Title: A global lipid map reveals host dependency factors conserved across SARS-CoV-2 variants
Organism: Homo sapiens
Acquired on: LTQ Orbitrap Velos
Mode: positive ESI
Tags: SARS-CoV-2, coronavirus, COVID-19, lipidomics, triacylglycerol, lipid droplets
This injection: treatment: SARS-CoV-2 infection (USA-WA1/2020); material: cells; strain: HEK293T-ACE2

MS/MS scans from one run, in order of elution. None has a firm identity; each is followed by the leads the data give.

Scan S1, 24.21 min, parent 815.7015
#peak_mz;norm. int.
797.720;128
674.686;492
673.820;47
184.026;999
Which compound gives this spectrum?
Best ion formula, uncertain: C47H96N2O6P+. A better scan would help confirm this.

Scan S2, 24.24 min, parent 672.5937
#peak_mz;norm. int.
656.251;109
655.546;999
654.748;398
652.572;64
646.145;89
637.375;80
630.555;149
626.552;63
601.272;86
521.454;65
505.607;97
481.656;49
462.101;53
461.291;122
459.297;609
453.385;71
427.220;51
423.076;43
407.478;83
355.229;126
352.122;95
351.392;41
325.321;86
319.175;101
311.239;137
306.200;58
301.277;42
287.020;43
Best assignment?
Best ion formula, uncertain: C43H78NO4+. A better scan would help confirm this. Much of the strong signal is not assigned to this ion.

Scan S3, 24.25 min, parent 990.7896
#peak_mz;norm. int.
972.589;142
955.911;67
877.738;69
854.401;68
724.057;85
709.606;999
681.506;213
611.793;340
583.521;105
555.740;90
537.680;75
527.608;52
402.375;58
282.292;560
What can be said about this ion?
A weak lead: PA 56:6, C59H105O8P, [M+NH4]+. A better scan would help confirm this. Confidence 0.68.
Peaks: 402.375 C27H48NO+
